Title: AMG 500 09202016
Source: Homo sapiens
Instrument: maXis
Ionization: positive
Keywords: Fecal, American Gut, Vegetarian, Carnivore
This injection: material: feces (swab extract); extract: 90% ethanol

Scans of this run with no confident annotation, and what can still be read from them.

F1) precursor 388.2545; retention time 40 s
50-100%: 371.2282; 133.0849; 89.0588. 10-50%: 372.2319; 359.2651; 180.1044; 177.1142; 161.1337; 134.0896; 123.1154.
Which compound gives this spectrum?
Best ion formula, uncertain: C16H38NO9+.

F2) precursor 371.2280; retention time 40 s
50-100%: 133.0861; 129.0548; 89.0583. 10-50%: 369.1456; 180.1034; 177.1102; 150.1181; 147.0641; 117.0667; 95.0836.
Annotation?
Best ion formula, uncertain: C16H35O9+. Some main peaks are unassigned, so the spectrum may be mixed.

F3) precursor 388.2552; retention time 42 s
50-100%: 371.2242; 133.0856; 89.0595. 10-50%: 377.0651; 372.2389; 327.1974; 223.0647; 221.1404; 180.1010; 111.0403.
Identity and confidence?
Best ion formula, uncertain: C16H38NO9+.
Assigned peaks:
- 371.2242 = C16H35O9+ (NH3 lost)
- 180.1010 = C10H14NO2+
- 133.0856 = C6H13O3+
- 89.0595 = C4H9O2+

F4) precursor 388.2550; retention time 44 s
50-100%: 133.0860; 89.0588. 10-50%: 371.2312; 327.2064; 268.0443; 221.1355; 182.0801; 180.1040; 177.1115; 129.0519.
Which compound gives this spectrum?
[M+NH4]+ of C16H34O9, probably Octaethylene glycol, OCCOCCOCCOCCOCCOCCOCCOCCO. A better scan would help confirm this.
Assigned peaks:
- 182.0801 = C9H12NO3+
- 177.1115 = C8H17O4+
- 133.0860 = C6H13O3+
- 89.0588 = C4H9O2+
Candidates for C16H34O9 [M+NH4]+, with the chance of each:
- Octaethylene glycol, OCCOCCOCCOCCOCCOCCOCCOCCO 0.78
- not listed 0.22

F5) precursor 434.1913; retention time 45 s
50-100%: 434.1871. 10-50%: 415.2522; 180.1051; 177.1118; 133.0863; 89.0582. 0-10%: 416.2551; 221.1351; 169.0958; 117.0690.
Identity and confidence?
By mass alone: 117.0690 C9H9+.

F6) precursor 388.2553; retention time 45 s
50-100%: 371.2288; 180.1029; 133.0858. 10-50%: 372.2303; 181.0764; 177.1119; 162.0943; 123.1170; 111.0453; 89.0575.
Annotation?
Best ion formula, uncertain: C16H38NO9+. A better scan would help confirm this.

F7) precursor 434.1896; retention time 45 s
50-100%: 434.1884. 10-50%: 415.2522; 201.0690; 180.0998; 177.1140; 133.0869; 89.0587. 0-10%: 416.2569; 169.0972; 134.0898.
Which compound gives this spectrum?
By mass alone: 89.0587 C4H9O2+. Often a marker: 89.0587 (polyethylene glycol unit); isomers are possible.

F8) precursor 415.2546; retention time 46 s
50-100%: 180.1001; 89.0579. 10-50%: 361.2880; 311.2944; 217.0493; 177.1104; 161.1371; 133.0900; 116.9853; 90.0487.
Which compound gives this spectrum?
Best ion formula, uncertain: C18H39O10+. Some main peaks are unassigned, so the spectrum may be mixed.

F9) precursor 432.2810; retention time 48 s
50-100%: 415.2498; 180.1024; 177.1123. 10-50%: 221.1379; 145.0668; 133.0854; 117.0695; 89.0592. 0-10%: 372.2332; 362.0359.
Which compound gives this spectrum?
Best ion formula, uncertain: C18H42NO10+. A better scan would help confirm this.
Assigned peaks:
- 415.2498 = C18H39O10+ (NH3 lost)
- 221.1379 = C10H21O5+
- 133.0854 = C6H13O3+
- 117.0695 = C9H9+
- 89.0592 = C4H9O2+

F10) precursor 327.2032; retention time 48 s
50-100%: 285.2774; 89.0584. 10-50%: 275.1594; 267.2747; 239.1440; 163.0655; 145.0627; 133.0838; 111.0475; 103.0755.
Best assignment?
By mass alone: 103.0755 C5H11O2+.

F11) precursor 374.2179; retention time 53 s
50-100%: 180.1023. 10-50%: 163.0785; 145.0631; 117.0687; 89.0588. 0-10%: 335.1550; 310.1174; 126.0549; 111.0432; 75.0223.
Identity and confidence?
By mass alone: 126.0549 C6H8NO2+, 117.0687 C9H9+, 89.0588 C4H9O2+. Often a marker: 89.0588 (polyethylene glycol unit); isomers are possible.

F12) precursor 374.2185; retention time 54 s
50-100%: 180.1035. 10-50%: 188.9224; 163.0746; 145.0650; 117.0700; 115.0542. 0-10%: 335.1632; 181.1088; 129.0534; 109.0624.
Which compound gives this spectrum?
By mass alone: 117.0700 C9H9+, 115.0542 C9H7+.

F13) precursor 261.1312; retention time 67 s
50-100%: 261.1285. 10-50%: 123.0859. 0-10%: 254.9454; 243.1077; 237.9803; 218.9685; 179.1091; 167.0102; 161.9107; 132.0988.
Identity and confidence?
Ion formula C10H22NaO6+; adduct and structure open. This ion alone may not settle the call.

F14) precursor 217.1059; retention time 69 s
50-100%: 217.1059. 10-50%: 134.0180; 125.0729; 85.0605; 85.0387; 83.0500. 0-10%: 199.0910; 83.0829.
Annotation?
Best ion formula, uncertain: C9H14N4NaO+. A better scan would help confirm this.

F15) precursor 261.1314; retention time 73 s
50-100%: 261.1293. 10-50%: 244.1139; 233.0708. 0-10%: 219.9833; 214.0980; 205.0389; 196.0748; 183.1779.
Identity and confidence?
Best ion formula, uncertain: C10H22NaO6+. This ion alone may not settle the call.
